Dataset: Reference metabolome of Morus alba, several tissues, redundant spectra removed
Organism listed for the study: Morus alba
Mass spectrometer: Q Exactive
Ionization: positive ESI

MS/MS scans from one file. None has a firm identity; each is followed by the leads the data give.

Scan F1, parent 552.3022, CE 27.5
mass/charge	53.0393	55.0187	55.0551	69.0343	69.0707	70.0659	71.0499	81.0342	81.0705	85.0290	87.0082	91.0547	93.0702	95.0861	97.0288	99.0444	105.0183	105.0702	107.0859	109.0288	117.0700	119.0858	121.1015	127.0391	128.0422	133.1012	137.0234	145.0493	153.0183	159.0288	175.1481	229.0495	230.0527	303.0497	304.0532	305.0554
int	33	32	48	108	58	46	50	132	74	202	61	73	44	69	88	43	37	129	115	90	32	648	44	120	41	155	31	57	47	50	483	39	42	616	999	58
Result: Small ions: 133.1012 C10H13+, 127.0391 C6H7O3+, 119.0858 C9H11+, 109.0288 C6H5O2+, 107.0859 C8H11+, 105.0702 C8H9+, 97.0288 C5H5O2+, 95.0861 C7H11+, 91.0547 C7H7+, 87.0082 C3H3O3+, 85.0290 C4H5O2+.

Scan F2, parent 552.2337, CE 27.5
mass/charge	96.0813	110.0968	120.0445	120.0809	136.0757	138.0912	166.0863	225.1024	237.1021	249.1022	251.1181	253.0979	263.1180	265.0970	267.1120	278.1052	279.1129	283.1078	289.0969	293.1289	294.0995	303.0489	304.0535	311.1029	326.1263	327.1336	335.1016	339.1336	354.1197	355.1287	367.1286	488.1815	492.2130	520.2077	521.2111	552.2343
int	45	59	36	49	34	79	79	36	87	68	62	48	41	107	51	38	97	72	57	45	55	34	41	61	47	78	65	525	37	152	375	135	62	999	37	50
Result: Ion C29H34N3O8+, likely [M+H]+ of C29H33N3O8; structure open. Likely class: Tetrapyrroles and derivatives. (p = 0.75).
Fragment ions: 552.2343 = C29H34N3O8+ (precursor) | 520.2077 = C28H30N3O7+ loss of CH4O | 492.2130 = C27H30N3O6+ loss of C2H4O2 | 488.1815 = C27H26N3O6+ loss of C2H8O2 | 367.1286 = C20H19N2O5+ | 355.1287 = C19H19N2O5+ | 339.1336 = C19H19N2O4+ | 327.1336 = C18H19N2O4+ | 311.1029 = C17H15N2O4+ | 293.1289 = C18H17N2O2+ | 289.0969 = C18H13N2O2+ | 283.1078 = C16H15N2O3+ | 279.1129 = C17H15N2O2+ | 265.0970 = C16H13N2O2+ | 263.1180 = C17H15N2O+ | 253.0979 = C15H13N2O2+ | 251.1181 = C16H15N2O+ | 249.1022 = C16H13N2O+ | 237.1021 = C15H13N2O+ | 166.0863 = C9H12NO2+ | 138.0912 = C8H12NO+ | 120.0809 = C8H10N+ | 110.0968 = C7H12N+ | 96.0813 = C6H10N+

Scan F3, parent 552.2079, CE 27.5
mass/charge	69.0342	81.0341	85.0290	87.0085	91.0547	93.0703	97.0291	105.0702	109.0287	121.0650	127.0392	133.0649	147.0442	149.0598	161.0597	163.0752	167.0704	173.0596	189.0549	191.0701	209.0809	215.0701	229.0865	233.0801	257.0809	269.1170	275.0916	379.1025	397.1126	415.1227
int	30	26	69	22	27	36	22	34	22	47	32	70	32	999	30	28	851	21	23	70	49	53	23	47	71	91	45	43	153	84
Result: Ion C26H34NO12+, likely [M+NH4]+ of C26H30O12; structure open. (p = 0.87).
Fragment ions: 397.1126 = C18H21O10+ | 379.1025 = C18H19O9+ | 275.0916 = C15H15O5+ | 269.1170 = C17H17O3+ | 257.0809 = C15H13O4+ | 215.0701 = C13H11O3+ | 209.0809 = C11H13O4+ | 191.0701 = C11H11O3+ | 167.0704 = C9H11O3+ | 149.0598 = C9H9O2+ | 133.0649 = C9H9O+ | 121.0650 = C8H9O+ | 85.0290 = C4H5O2+

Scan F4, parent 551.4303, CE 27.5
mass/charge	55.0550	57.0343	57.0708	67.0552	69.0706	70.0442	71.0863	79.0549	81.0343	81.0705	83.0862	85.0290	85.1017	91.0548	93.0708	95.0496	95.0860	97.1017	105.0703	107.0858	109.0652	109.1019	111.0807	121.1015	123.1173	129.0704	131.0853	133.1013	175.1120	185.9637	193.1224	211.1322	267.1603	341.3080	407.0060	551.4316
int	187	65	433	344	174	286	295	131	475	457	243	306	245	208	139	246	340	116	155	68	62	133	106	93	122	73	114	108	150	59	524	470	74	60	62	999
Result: Tentative composition C33H59O6+.
Fragment ions: 551.4316 = C33H59O6+ (precursor) | 267.1603 = C15H23O4+ | 211.1322 = C12H19O3+ | 193.1224 = C12H17O2+ | 175.1120 = C12H15O+ | 133.1013 = C10H13+ | 131.0853 = C10H11+ | 129.0704 = C10H9+ | 123.1173 = C9H15+ | 121.1015 = C9H13+ | 111.0807 = C7H11O+ | 109.1019 = C8H13+ | 109.0652 = C7H9O+ | 107.0858 = C8H11+ | 105.0703 = C8H9+ | 97.1017 = C7H13+ | 95.0860 = C7H11+ | 95.0496 = C6H7O+ | 93.0708 = C7H9+ | 91.0548 = C7H7+ | 85.1017 = C6H13+ | 85.0290 = C4H5O2+ | 83.0862 = C6H11+ | 81.0705 = C6H9+ | 81.0343 = C5H5O+ | 79.0549 = C6H7+ | 71.0863 = C5H11+ | 69.0706 = C5H9+ | 67.0552 = C5H7+ | 57.0708 = C4H9+ | 57.0343 = C3H5O+ | 55.0550 = C4H7+

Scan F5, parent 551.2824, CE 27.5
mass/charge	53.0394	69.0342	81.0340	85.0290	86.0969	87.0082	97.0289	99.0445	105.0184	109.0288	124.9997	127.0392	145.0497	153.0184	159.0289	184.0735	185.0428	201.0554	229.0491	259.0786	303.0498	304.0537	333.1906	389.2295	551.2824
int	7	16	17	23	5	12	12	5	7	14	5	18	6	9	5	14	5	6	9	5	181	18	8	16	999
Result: Small ions: 127.0392 C6H7O3+, 109.0288 C6H5O2+, 97.0289 C5H5O2+, 87.0082 C3H3O3+, 85.0290 C4H5O2+, 81.0340 C5H5O+. Ranked ion formulas (unconfirmed): C27H44NaO10+ 0.26.

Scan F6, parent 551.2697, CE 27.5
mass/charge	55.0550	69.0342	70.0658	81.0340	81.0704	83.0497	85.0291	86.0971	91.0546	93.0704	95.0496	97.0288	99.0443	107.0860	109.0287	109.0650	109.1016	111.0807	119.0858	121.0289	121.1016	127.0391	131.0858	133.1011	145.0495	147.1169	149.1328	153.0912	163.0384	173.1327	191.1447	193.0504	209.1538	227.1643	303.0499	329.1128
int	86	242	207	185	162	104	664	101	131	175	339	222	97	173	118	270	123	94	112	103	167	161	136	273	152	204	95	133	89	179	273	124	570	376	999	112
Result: Losses from the precursor: C12H20O10 to 227.1643. Small ions: 173.1327 C13H17+, 153.0912 C9H13O2+, 149.1328 C11H17+, 147.1169 C11H15+, 145.0495 C6H9O4+, 133.1011 C10H13+, 131.0858 C10H11+, 127.0391 C6H7O3+, 121.1016 C9H13+, 119.0858 C9H11+, 111.0807 C7H11O+, 109.1016 C8H13+, 109.0650 C7H9O+, 109.0287 C6H5O2+, 107.0860 C8H11+, 99.0443 C5H7O2+, 97.0288 C5H5O2+, 95.0496 C6H7O+, 93.0704 C7H9+, 91.0546 C7H7+, 86.0971 C5H12N+, 83.0497 C5H7O+, 81.0704 C6H9+, 81.0340 C5H5O+.

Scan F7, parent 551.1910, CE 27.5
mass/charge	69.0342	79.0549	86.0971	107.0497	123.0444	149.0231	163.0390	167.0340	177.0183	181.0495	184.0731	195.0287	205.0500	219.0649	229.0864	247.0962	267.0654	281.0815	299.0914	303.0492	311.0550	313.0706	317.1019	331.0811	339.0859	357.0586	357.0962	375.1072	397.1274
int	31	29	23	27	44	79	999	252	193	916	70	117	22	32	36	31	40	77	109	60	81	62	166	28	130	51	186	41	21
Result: Tentative composition C30H31O10+. (p = 0.57).
Fragment ions: 375.1072 = C19H19O8+ | 339.0859 = C19H15O6+ | 317.1019 = C17H17O6+ | 313.0706 = C17H13O6+ | 311.0550 = C17H11O6+ | 299.0914 = C17H15O5+ | 281.0815 = C17H13O4+ | 267.0654 = C16H11O4+ | 195.0287 = C9H7O5+ | 181.0495 = C9H9O4+ | 177.0183 = C9H5O4+ | 167.0340 = C8H7O4+ | 163.0390 = C9H7O3+ | 149.0231 = C8H5O3+ | 123.0444 = C7H7O2+

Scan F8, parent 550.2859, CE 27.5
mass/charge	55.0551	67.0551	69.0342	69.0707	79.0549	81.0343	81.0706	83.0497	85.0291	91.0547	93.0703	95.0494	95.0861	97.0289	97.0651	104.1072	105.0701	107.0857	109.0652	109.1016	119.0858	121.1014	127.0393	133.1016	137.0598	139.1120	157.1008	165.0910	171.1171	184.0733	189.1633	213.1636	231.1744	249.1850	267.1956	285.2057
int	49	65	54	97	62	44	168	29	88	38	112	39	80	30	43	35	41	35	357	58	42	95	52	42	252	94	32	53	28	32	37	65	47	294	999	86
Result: Tentative composition C25H44NO12+. (p = 0.80).
Fragment ions: 285.2057 = C16H29O4+ | 267.1956 = C16H27O3+ | 249.1850 = C16H25O2+ | 231.1744 = C16H23O+ | 213.1636 = C16H21+ | 165.0910 = C10H13O2+ | 139.1120 = C9H15O+ | 137.0598 = C8H9O2+ | 133.1016 = C10H13+ | 127.0393 = C6H7O3+ | 121.1014 = C9H13+ | 119.0858 = C9H11+ | 109.1016 = C8H13+ | 109.0652 = C7H9O+ | 105.0701 = C8H9+ | 97.0651 = C6H9O+ | 95.0861 = C7H11+ | 93.0703 = C7H9+ | 85.0291 = C4H5O2+ | 81.0706 = C6H9+ | 81.0343 = C5H5O+ | 79.0549 = C6H7+ | 69.0707 = C5H9+ | 69.0342 = C4H5O+ | 67.0551 = C5H7+ | 55.0551 = C4H7+
